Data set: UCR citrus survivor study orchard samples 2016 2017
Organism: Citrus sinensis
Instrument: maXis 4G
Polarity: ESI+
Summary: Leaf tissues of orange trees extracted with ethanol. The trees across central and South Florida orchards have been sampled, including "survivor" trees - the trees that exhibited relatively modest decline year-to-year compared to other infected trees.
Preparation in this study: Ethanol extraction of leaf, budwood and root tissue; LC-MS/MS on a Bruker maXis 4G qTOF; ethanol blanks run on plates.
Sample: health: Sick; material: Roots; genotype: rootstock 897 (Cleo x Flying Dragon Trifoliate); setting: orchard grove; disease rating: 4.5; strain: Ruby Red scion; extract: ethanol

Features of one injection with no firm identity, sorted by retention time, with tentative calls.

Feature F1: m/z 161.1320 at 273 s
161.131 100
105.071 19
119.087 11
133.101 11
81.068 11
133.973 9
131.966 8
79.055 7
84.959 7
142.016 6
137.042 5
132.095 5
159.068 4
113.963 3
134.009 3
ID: Ion formula probably C12H17+.

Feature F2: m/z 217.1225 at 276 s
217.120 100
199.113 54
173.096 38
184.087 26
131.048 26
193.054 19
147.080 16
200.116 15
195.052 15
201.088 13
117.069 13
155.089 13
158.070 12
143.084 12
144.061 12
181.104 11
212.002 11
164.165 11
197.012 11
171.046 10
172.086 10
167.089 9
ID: Ion formula probably C14H17O2+.

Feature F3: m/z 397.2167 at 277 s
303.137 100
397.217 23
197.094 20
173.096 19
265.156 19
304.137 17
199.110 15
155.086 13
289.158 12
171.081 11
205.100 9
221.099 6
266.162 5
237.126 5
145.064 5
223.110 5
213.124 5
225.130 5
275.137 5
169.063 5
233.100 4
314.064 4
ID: Ranked ion formulas (unconfirmed): C20H33N2O4S+ 0.10. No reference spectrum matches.
